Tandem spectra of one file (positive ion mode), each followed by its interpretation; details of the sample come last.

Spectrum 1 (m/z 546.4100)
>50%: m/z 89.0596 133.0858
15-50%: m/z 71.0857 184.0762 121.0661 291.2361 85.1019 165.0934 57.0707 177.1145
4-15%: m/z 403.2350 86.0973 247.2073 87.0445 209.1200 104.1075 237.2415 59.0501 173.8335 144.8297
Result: No formula scored well. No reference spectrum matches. RT 5.1 min.

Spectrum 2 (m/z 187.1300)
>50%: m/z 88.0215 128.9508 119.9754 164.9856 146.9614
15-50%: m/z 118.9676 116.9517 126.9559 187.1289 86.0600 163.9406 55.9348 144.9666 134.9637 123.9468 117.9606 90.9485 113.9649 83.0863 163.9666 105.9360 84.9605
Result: No formula scored well. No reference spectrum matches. RT 0.3 min.

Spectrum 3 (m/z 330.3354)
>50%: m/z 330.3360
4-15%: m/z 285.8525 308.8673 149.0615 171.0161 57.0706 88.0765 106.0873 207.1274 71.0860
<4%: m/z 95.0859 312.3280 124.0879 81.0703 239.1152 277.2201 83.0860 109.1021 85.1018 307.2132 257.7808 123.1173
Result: Ion formula C20H44NO2+; adduct and structure open. RT 5.0 min.

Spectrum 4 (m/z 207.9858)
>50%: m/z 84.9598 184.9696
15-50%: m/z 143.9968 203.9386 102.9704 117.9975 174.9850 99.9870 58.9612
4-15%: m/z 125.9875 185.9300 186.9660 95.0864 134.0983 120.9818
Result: Likely inorganic or metal-containing ion. RT 0.4 min.

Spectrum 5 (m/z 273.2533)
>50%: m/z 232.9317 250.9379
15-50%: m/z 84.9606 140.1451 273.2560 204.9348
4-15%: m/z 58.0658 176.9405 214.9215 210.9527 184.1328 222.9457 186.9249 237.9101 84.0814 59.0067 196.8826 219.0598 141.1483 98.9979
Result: No formula scored well. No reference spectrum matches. RT 0.3 min.

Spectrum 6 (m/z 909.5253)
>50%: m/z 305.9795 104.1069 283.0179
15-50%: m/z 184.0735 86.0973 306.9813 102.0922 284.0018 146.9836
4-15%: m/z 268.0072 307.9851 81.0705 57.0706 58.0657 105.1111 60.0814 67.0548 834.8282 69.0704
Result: No formula scored well. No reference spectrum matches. RT 5.3 min.

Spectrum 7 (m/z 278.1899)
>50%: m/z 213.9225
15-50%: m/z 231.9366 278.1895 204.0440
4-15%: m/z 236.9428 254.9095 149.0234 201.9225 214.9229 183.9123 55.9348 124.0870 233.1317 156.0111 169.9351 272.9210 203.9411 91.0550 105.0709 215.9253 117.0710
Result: Ion formula C20H24N+; adduct and structure open. Much of the strong signal is not assigned to this ion. RT 1.6 min.

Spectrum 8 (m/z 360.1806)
>50%: m/z 149.0596 [C9H9O2+]
15-50%: m/z 150.0630 105.0343 [C7H5O+]
Result: Best ion formula, uncertain: C20H26NO5+. RT 4.9 min.

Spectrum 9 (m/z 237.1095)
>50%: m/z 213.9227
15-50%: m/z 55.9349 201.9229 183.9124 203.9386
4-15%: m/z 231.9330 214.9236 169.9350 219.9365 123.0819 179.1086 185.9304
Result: Likely inorganic or metal-containing ion. RT 3.0 min.

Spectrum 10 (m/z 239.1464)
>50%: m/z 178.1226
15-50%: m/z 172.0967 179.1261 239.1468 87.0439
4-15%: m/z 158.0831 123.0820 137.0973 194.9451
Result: Ion C13H20NO3+, likely [M+H]+ of C13H19NO3; structure open. What was isolated is the M+1 isotope of that ion. RT 4.0 min.

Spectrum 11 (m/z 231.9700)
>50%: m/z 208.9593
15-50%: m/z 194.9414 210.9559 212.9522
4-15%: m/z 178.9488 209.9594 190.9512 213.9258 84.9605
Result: Likely inorganic or metal-containing ion. RT 0.4 min.

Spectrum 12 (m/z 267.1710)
>50%: m/z 98.9840 [H4O4P+]
15-50%: m/z 186.1125
4-15%: m/z 172.0968 73.0286 101.0595 155.0464 [C4H12O4P+] 220.9059 133.0664 95.0854 [C7H11+] 57.0703 [C4H9+] 87.0440 83.0863 [C6H11+] 69.0706 [C5H9+] 109.1021 [C8H13+] 81.0706 [C6H9+]
Result: [M+H]+ of C12H27O4P; best candidate, uncertain: Tributyl phosphate, CCCCOP(=O)(OCCCC)OCCCC. RT 5.1 min.
Chance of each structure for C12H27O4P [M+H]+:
- Tributyl phosphate, CCCCOP(=O)(OCCCC)OCCCC 62%
- Triisobutyl phosphate, CC(C)COP(=O)(OCC(C)C)OCC(C)C 4%
- something else 34%

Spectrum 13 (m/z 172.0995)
>50%: m/z 87.0440 [C4H7O2+ (loss of C4H7NO)]
15-50%: m/z 172.0967 [C8H14NO3+ precursor]
4-15%: m/z 148.9770 89.0708 72.0446 [C3H6NO+] 130.9665 88.0473 86.0600 [C4H8NO+ (loss of C4H6O2)]
Result: Best ion formula, uncertain: C8H14NO3+. RT 5.2 min.

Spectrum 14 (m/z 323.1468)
>50%: m/z 323.1458 [C15H24NaO6+ precursor]
15-50%: m/z 59.0498 [C3H7O+]
4-15%: m/z 251.1279 [C14H19O4+ (loss of CH5NaO2)] 263.9061 83.0862 [C6H11+] 301.9067 122.0603 118.9735 [C4NaO3+]
<4%: m/z 58.9840
Result: Best ion formula, uncertain: C15H24NaO6+. A better scan would help confirm this. RT 4.5 min.

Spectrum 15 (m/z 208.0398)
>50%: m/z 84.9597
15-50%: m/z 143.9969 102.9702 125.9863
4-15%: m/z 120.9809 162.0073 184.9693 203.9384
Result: Likely calcium adduct ion: CaC7H10N3O2+. RT 2.7 min.

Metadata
Acquired on: Q Exactive
Method: C18 RP-UHPLC, positive mode, Q Exactive
Run type: blank
Project: ONR HumanStudy
Accession: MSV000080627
